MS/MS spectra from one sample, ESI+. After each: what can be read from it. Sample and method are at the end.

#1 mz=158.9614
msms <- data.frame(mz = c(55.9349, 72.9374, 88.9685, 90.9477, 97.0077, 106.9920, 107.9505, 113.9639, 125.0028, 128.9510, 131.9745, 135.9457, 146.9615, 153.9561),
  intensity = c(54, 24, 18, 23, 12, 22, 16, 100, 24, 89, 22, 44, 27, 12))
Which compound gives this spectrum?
Likely inorganic or metal-containing ion. Confidence 0.80. Elutes at 3 s.

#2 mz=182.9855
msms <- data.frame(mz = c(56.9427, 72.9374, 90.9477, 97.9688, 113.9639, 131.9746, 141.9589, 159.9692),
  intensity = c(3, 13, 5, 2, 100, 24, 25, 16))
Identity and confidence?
Likely inorganic or metal-containing ion. Confidence 0.80. Elutes at 3 s.

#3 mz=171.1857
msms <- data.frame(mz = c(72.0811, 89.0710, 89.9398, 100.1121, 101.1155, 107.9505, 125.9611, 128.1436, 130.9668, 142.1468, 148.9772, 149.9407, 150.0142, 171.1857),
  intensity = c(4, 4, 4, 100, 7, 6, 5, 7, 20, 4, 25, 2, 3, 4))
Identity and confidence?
C10H23N2+; most likely C10H22N2 as [M+H]+. No structure assigned. This scan alone may not settle the call. Confidence 0.83. Elutes at 3 s.
Peak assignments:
  72.0811 C4H10N+ loss of C6H13N
  100.1121 C6H14N+ loss of C4H9N
  128.1436 C8H18N+ loss of C2H5N
  171.1857 precursor
Candidates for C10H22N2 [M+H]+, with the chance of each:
  N,N,N',N'-tetraethylethene-1,2-diamine, CCN(C=CN(CC)CC)CC, p=16%
  something else, p=84%

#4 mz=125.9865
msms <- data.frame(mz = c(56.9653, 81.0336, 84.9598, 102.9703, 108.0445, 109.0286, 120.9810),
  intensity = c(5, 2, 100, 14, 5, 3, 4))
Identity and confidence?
Likely calcium adduct ion: CaC3H4NO2+. Confidence 0.65. Elutes at 4 s.

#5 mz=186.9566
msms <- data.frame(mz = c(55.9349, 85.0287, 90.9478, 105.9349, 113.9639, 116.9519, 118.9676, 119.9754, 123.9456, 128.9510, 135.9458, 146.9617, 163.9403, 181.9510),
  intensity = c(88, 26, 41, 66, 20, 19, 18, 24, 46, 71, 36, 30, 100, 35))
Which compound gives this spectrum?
Likely inorganic or metal-containing ion. Confidence 0.80. Elutes at 4 s.

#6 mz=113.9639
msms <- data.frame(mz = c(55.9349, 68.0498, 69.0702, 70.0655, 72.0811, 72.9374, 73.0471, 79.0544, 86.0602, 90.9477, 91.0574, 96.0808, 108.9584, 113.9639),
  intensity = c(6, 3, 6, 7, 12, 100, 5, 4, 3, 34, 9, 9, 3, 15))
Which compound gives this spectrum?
Likely iron adduct ion: FeC2H4NO+. Confidence 0.97. Elutes at 4 s.

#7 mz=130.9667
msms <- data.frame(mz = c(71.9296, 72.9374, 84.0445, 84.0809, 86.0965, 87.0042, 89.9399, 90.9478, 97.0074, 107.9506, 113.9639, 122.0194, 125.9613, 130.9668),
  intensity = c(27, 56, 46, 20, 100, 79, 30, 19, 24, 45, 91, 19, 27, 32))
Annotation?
Likely iron adduct ion: FeC2H5NO2+. Confidence 0.97. Elutes at 4 s.

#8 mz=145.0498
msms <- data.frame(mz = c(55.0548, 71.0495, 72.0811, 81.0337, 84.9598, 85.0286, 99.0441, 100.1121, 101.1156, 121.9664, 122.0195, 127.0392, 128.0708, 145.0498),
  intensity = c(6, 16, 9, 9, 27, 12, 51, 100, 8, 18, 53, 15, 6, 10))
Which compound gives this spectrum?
Composition C6H9O4+; not identified further. Much of the strong signal is not assigned to this ion. Elutes at 5 s.

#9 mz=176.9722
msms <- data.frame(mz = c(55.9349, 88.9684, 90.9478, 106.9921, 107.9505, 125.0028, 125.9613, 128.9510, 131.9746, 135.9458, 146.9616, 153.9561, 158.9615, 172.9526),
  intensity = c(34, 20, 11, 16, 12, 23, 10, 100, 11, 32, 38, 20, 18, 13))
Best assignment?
Likely inorganic or metal-containing ion. Confidence 0.80. Elutes at 5 s.

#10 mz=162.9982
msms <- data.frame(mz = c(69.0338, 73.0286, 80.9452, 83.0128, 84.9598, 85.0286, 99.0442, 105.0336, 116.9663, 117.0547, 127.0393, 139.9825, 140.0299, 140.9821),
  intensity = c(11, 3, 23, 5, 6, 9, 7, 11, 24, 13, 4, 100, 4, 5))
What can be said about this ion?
Likely inorganic or metal-containing ion. This scan alone may not settle the call. Confidence 0.78. Elutes at 5 s.

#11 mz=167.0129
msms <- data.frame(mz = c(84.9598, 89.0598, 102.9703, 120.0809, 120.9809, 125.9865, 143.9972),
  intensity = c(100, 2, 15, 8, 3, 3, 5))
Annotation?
Likely inorganic or metal-containing ion. Confidence 0.80. Elutes at 6 s.

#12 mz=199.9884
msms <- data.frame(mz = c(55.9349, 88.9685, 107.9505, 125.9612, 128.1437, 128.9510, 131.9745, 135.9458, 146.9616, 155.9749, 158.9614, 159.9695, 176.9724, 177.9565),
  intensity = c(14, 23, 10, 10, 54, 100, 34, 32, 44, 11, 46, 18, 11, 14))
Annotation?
Likely inorganic or metal-containing ion. Confidence 0.80. Elutes at 6 s.

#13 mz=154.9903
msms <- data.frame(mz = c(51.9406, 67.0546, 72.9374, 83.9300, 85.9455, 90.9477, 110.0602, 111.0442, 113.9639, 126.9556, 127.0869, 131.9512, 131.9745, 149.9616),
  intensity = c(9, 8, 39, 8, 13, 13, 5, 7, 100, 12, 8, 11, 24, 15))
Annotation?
Likely inorganic or metal-containing ion. Confidence 0.80. Elutes at 7 s.

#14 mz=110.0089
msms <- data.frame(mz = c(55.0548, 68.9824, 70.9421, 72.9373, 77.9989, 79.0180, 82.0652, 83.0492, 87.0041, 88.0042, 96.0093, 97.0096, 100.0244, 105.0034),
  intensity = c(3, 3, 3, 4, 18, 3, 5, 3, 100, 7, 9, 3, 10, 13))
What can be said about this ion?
Likely magnesium adduct ion: MgC3H4NO2+. Confidence 0.94. Elutes at 7 s.

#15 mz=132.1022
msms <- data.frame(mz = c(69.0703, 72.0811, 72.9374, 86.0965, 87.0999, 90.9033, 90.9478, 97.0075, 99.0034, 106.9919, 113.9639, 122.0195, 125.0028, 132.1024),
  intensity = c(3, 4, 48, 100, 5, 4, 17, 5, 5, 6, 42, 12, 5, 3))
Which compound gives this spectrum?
C6H14NO2+; most likely C6H13NO2 as [M+H]+. No structure assigned. Much of the strong signal is not assigned to this ion. Elutes at 10 s.

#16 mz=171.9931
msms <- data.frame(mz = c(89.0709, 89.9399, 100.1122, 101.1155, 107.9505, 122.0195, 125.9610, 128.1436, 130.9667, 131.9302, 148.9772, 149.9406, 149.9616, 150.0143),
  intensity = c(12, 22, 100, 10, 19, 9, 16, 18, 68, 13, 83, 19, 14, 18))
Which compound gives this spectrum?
Likely inorganic or metal-containing ion. Confidence 0.80. Elutes at 11 s.

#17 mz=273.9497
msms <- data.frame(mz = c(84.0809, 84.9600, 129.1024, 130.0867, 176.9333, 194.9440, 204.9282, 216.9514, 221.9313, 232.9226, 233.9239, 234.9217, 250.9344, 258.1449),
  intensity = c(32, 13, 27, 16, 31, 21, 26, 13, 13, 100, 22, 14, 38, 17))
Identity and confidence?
Likely inorganic or metal-containing ion. Confidence 0.80. Elutes at 12 s.

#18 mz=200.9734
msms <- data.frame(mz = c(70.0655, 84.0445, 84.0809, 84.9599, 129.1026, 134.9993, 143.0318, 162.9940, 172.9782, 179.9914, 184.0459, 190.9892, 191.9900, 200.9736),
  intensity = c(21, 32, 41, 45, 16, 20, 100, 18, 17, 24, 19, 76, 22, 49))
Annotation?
Likely calcium adduct ion: CaC8H3NO3+. This scan alone may not settle the call. Confidence 0.91. Elutes at 13 s.

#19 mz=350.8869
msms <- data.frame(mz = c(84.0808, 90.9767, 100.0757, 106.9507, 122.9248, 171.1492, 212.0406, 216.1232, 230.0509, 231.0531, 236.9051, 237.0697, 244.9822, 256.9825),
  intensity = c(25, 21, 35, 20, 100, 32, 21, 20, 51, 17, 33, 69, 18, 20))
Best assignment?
Small ions: 100.0757 C5H10NO+, 84.0808 C5H10N+. Possible markers: 84.0808 (lysine or pipecolate immonium). Elutes at 13 s.

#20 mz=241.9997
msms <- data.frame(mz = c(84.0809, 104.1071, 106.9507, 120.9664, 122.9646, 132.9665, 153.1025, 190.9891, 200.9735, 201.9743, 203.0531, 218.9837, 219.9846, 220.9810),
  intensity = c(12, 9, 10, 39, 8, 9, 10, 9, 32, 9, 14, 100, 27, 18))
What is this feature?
Likely inorganic or metal-containing ion. Confidence 0.80. Elutes at 14 s.

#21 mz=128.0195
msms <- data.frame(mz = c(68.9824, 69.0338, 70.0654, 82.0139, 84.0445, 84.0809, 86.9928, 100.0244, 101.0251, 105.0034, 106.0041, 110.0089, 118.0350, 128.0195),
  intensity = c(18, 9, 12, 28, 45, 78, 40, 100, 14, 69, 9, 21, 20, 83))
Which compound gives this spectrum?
Likely magnesium adduct ion: MgC3H6NO3+. Confidence 0.73. Elutes at 15 s.

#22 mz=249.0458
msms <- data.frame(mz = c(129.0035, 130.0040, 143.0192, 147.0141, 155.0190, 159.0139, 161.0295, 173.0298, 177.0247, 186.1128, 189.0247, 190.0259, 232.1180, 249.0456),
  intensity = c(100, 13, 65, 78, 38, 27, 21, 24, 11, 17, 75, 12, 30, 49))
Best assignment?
Neutral losses: C2H4O2 to 189.0247. Elutes at 15 s.

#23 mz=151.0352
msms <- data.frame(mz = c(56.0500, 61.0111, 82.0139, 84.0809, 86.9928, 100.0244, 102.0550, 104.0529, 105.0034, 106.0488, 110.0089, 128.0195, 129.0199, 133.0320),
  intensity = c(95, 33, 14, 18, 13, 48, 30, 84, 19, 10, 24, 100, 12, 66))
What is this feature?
Likely magnesium adduct ion: MgC5H7N2O2+. This scan alone may not settle the call. Confidence 0.77. Elutes at 17 s.

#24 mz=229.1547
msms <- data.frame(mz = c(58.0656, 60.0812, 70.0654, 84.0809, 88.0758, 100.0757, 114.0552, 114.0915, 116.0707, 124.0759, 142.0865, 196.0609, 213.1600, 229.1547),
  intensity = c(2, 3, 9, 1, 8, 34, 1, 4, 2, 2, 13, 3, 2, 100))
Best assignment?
C11H21N2O3+; most likely C11H20N2O3 as [M+H]+. No structure assigned. Confidence 0.71. Elutes at 17 s.
Peak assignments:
  58.0656 C3H8N+
  60.0812 C3H10N+
  70.0654 C4H8N+
  84.0809 C5H10N+
  88.0758 C4H10NO+
  100.0757 C5H10NO+
  114.0552 C5H8NO2+
  114.0915 C6H12NO+
  116.0707 C5H10NO2+
  124.0759 C7H10NO+
  142.0865 C7H12NO2+ loss of C4H9NO
  229.1547 precursor

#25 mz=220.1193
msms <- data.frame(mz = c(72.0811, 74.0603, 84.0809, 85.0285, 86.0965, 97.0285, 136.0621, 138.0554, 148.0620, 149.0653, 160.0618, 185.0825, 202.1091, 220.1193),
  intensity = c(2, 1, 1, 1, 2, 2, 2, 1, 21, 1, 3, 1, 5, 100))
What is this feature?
Likely Zeatin, CC(=CCNc1nc[nH]c2ncnc1-2)CO (C10H13N5O, [M+H]+). Likely class: Imidazopyrimidines. Confidence 0.90. Elutes at 18 s.
Peak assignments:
  72.0811 C4H10N+
  74.0603 C3H8NO+
  136.0621 C5H6N5+ protonated adenine
  148.0620 C6H6N5+ loss of C4H8O
  160.0618 C7H6N5+ loss of C3H8O
  185.0825 C10H9N4+ loss of H2O + NH3
  202.1091 C10H12N5+ loss of H2O
  220.1193 precursor
Candidates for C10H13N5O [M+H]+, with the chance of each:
  Zeatin, CC(=CCNc1nc[nH]c2ncnc1-2)CO, p=90%
  something else, p=10%

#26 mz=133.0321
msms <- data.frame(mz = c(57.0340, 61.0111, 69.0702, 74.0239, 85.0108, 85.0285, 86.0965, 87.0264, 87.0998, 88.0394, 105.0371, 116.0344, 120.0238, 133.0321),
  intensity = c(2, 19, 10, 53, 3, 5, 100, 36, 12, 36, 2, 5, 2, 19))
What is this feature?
Neutral losses: CH2O2 to 87.0264. Small ions: 69.0702 C5H9+. Elutes at 19 s.

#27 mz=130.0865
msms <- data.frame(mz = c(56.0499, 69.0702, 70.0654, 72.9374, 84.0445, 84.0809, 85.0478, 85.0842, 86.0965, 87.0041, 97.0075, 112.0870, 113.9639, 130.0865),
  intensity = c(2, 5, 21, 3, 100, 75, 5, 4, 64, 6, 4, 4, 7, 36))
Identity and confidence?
C6H12NO2+; most likely C6H11NO2 as [M+H]+. No structure assigned. Confidence 0.90. Elutes at 19 s.
Peak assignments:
  69.0702 C5H9+ loss of CH3NO2
  70.0654 C4H8N+ loss of C2H4O2
  84.0445 C4H6NO+ loss of C2H6O
  84.0809 C5H10N+ loss of CH2O2
  86.0965 C5H12N+ loss of CO2
  130.0865 precursor

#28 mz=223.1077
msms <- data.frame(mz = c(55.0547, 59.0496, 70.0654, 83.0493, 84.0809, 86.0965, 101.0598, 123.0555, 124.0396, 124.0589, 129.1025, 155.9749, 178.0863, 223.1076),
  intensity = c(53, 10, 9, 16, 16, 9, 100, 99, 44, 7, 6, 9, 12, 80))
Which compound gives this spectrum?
Tentatively 5-(3-carbamoylpyridin-1-ium-1-yl)pentanoic acid, NC(=O)c1ccc[n+](CCCCC(=O)O)c1 (C11H15N2O3, [M]+). Confidence 0.51. Elutes at 19 s.
Peak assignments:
  55.0547 C4H7+
  59.0496 C3H7O+
  70.0654 C4H8N+
  83.0493 C5H7O+
  84.0809 C5H10N+
  86.0965 C5H12N+
  101.0598 C5H9O2+
  123.0555 C6H7N2O+
  124.0396 C6H6NO2+ loss of C5H9NO
  178.0863 C10H12NO2+ loss of CH3NO
  223.1076 precursor
Candidates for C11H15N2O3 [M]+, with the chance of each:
  5-(3-carbamoylpyridin-1-ium-1-yl)pentanoic acid, NC(=O)c1ccc[n+](CCCCC(=O)O)c1, p=51%
  5-(4-carbamoylpyridin-1-ium-1-yl)pentanoic acid, NC(=O)c1cc[n+](CCCCC(=O)O)cc1, p=12%
  something else, p=37%

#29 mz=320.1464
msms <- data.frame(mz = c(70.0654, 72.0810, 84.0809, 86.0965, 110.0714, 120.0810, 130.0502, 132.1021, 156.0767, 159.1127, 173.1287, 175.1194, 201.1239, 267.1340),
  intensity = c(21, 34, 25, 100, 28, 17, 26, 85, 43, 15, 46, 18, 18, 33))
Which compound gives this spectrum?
Best ion formula, uncertain: C12H22N3O7+. Confidence 0.68. Elutes at 21 s.
Peak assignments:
  70.0654 C4H8N+
  72.0810 C4H10N+
  84.0809 C5H10N+
  86.0965 C5H12N+
  110.0714 C5H8N3+
  120.0810 C8H10N+
  130.0502 C5H8NO3+
  132.1021 C6H14NO2+
  156.0767 C6H10N3O2+
  159.1127 C7H15N2O2+
  173.1287 C8H17N2O2+
  201.1239 C9H17N2O3+

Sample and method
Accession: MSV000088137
